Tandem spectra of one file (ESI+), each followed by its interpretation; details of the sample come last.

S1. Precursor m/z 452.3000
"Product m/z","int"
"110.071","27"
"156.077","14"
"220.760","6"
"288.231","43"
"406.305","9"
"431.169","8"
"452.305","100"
Fragments with one fitting formula: 156.077 C6H10N3O2+, 110.071 C5H8N3+. No formula scored well. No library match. RT = 248 s

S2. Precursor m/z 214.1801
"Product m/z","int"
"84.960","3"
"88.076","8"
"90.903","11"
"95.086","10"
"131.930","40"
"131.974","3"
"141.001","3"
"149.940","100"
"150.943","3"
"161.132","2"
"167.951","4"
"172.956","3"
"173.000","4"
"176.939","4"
Best ion formula, uncertain: C12H24NO2+. This spectrum alone may not be enough to confirm it. Some main peaks are unassigned, so the spectrum may be mixed. RT = 256 s

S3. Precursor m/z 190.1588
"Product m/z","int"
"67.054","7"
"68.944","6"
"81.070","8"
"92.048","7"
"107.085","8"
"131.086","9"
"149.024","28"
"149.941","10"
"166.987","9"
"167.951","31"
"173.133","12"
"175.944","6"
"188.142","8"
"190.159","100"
Best ion formula, uncertain: C13H20N+. This spectrum alone may not be enough to confirm it. RT = 259 s

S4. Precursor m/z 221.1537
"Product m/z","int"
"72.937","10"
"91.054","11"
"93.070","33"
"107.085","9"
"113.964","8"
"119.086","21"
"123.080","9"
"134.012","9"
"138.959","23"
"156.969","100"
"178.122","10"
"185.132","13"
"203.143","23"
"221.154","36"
Best ion formula, uncertain: C14H21O2+. Another ion of the same compound would help confirm this. RT = 266 s

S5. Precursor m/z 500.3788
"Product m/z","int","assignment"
"59.050","100","C3H7O+"
"117.091","41","C6H13O2+"
"145.099","8",""
"175.133","33","C9H19O3+"
"185.231","7",""
Likely PPG (8), CC(O)COC(C)COC(C)COC(C)COC(C)COC(C)COC(C)COC(C)CO (C24H50O9, [M+NH4]+). Likely class: Organooxygen compounds. RT = 275 s.
Structure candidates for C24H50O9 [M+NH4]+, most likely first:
PPG (8), CC(O)COC(C)COC(C)COC(C)COC(C)COC(C)COC(C)COC(C)CO 0.77
not listed 0.23

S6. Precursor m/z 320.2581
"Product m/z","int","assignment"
"82.035","3",""
"217.107","4",""
"302.247","43","C20H32NO+ loss of H2O"
"320.258","100","precursor"
Ion C20H34NO2+, likely [M+H]+ of C20H33NO2; structure open. RT = 291 s.
Structure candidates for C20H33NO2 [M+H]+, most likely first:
CC(O)C1CCC2C3CCC4NC(=O)CCC4(C)C3CCC12C 0.11
CC1CC2C3CCC4N(C)C(=O)CC(O)C4(C)C3CCC2(C)C1 0.03
not listed 0.86

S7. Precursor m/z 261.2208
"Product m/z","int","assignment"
"57.070","10","C4H9+"
"67.055","12","C5H7+ loss of C13H22O"
"79.054","10","C6H7+ loss of C12H22O"
"81.070","9","C6H9+ loss of C12H20O"
"84.960","14",""
"91.054","7","C7H7+ loss of C11H22O"
"93.070","13","C7H9+ loss of C11H20O"
"95.086","10","C7H11+ loss of C11H18O"
"121.101","14","C9H13+ loss of C9H16O"
"135.117","10","C10H15+ loss of C8H14O"
"145.101","9","C11H13+ loss of C7H16O"
"237.908","8",""
"243.211","28","C18H27+ loss of H2O"
"261.221","100","precursor"
Tentatively the lipid FA 18:3 (C18H30O2, [M+H-H2O]+). RT = 377 s

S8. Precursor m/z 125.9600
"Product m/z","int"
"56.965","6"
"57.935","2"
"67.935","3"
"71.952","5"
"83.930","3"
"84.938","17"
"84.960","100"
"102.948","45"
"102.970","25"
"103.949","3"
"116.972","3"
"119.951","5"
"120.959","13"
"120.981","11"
Likely inorganic or metal-containing ion. RT = 378 s

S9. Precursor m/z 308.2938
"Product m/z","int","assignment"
"55.055","26","C4H7+"
"67.055","39","C5H7+"
"69.070","48","C5H9+"
"81.070","79","C6H9+"
"83.086","51","C6H11+"
"95.086","100","C7H11+"
"97.101","40","C7H13+"
"109.101","59","C8H13+ loss of C12H25NO"
"121.101","33","C9H13+ loss of C11H25NO"
"123.117","27","C9H15+ loss of C11H23NO"
"133.101","29","C10H13+ loss of C10H25NO"
"273.258","53","C20H33+ loss of H2O + NH3"
"291.268","67","C20H35O+ loss of NH3"
"308.294","50","precursor"
Tentatively the lipid FA 20:2 amide (C20H37NO, [M+H]+). RT = 390 s

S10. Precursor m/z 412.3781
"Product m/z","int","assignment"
"62.060","8","C2H8NO+"
"95.086","7","C7H11+"
"102.091","34","C5H12NO+"
"187.058","8",""
"255.231","55","C16H31O2+ loss of C9H19NO"
"272.260","25",""
"276.722","10",""
"312.289","85","C19H38NO2+ loss of C6H12O"
"379.243","8",""
"412.379","100","precursor"
Ion C25H50NO3+, likely [M+H]+ of C25H49NO3; structure open. Likely class: Fatty Acyls. RT = 392 s.
Structure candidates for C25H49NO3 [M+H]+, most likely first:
CCCCCCCCCCCCCC(=O)OCCN1C(C)(C)CC(O)CC1(C)C (in silico) 0.18
not listed 0.82

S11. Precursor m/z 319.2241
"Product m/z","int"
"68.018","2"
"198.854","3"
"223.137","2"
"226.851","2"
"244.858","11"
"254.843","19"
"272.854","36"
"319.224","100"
Ion formula C18H32NaO3+; adduct and structure open. Another ion of the same compound would help confirm this. RT = 405 s

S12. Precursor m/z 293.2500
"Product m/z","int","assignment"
"57.070","11","C4H9+"
"67.055","32","C5H7+"
"81.070","37","C6H9+"
"95.086","77","C7H11+ loss of C12H22O2"
"109.101","100","C8H13+ loss of C11H20O2"
"119.085","8","C9H11+ loss of C10H22O2"
"123.117","38","C9H15+ loss of C10H18O2"
"147.089","8",""
"179.143","35","C12H19O+ loss of C7H14O"
"277.216","10","C18H29O2+ loss of CH4"
"293.247","40","precursor"
Best ion formula, uncertain: C19H33O2+. RT = 418 s

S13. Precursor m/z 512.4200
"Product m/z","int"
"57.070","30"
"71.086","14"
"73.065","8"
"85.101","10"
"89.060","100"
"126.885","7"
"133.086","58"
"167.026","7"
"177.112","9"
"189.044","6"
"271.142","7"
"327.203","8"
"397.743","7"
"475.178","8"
Fragments with one fitting formula: 133.086 C6H13O3+, 89.060 C4H9O2+, 85.101 C6H13+, 73.065 C4H9O+, 71.086 C5H11+, 57.070 C4H9+. No formula scored well. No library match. RT = 426 s

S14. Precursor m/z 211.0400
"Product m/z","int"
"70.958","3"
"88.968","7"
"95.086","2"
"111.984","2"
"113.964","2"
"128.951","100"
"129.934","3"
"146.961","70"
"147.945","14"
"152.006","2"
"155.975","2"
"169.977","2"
Likely inorganic or metal-containing ion. RT = 434 s

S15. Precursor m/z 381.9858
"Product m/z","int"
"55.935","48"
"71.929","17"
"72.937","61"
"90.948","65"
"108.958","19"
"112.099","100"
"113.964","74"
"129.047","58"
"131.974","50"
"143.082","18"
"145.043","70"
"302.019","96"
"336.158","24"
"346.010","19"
Mass differences fit HCl to 346.010, HPO3 to 302.019. Fragments with one fitting formula: 143.082 C6H11N2O2+. No formula scored well. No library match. RT = 453 s

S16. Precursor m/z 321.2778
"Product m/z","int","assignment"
"67.055","7","C5H7+"
"81.070","41","C6H9+"
"95.086","46","C7H11+"
"101.938","5",""
"109.101","75","C8H13+"
"123.117","23","C9H15+ loss of C12H22O2"
"137.132","8","C10H17+ loss of C11H20O2"
"246.855","5",""
"256.841","7",""
"274.852","21",""
"281.049","8",""
"283.029","9",""
"299.061","100",""
"321.276","32","precursor"
Ion C21H37O2+, likely [M+H]+ of C21H36O2; structure open. RT = 456 s

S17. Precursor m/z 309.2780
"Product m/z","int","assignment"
"57.034","9","C3H5O+"
"57.070","100","C4H9+"
"81.070","11","C6H9+"
"83.085","6","C6H11+"
"84.052","4",""
"85.065","10","C5H9O+"
"93.070","5","C7H9+"
"95.085","25","C7H11+"
"97.101","4","C7H13+"
"99.117","10","C7H15+"
"109.101","8","C8H13+"
"123.117","6","C9H15+ loss of C11H22O2"
"159.969","5",""
"309.279","19","precursor"
Best ion formula, uncertain: C20H37O2+. RT = 465 s

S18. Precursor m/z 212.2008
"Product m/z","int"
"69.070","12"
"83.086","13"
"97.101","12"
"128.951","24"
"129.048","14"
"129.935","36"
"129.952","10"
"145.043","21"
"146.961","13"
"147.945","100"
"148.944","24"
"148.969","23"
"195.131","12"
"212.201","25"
Best ion formula, uncertain: C13H26NO+. Some main peaks are unassigned, so the spectrum may be mixed. RT = 477 s

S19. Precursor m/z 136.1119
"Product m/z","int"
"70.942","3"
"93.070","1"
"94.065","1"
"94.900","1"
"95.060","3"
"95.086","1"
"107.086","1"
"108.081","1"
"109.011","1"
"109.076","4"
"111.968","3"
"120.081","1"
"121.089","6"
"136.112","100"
Ion formula C9H14N+; adduct and structure open. RT = 528 s

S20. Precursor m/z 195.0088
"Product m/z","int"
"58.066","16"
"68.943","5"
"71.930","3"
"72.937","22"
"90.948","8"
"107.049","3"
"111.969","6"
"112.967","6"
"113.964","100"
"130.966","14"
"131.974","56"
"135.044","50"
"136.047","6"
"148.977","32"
Likely inorganic or metal-containing ion. RT = 530 s

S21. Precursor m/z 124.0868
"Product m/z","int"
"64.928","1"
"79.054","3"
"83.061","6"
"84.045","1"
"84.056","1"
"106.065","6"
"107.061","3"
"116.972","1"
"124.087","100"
Ion formula C6H10N3+; adduct and structure open. A better scan would help confirm this. RT = 531 s

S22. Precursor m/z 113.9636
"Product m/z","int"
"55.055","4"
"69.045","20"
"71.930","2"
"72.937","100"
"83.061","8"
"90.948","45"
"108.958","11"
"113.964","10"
Probably not a sample metabolite as such: iron adduct ion, FeC2H4NO+. RT = 541 s

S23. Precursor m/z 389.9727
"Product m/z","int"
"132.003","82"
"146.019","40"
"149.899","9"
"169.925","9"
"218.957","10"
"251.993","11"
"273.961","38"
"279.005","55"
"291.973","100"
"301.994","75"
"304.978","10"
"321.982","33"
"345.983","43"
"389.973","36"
Mass differences fit CO2 to 345.983. No formula scored well. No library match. RT = 705 s

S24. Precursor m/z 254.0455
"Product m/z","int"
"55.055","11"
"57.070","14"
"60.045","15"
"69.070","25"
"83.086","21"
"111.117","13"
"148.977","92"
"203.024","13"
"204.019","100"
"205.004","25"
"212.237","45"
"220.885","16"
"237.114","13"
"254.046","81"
Fragments with one fitting formula: 60.045 C2H6NO+. No formula scored well. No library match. RT = 708 s

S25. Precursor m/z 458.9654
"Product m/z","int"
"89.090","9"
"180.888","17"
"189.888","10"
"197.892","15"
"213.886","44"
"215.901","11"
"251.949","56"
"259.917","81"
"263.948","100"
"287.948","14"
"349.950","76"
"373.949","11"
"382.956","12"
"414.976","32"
Likely inorganic or metal-containing ion. RT = 712 s

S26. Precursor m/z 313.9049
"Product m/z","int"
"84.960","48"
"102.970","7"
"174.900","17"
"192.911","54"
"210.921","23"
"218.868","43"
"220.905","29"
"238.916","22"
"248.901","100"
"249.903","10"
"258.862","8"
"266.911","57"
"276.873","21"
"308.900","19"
Likely inorganic or metal-containing ion. RT = 726 s

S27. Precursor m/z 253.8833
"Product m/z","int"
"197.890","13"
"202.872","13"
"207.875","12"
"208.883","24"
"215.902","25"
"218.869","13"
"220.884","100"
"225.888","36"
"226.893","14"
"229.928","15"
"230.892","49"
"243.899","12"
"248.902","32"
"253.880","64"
Likely inorganic or metal-containing ion. RT = 728 s

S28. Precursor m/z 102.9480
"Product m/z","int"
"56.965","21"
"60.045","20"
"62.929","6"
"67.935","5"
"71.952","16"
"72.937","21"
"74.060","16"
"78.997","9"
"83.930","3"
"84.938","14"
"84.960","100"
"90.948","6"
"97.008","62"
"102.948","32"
Likely inorganic or metal-containing ion. RT = 747 s

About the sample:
Organism: Rattus norvegicus
MS platform: Q Exactive
Preparation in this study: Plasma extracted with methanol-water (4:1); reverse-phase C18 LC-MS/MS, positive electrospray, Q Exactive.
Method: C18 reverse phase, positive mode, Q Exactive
Time: day 60
Light cycle: circadian disruption
Extract: methanol-water (4:1)
Treatment: control diet
Latitude and longitude as deposited: 40.10 N, 102.50 W
Material: blood plasma
Strain: Sprague-Dawley
Title: ONR Primary - Rat - plasma
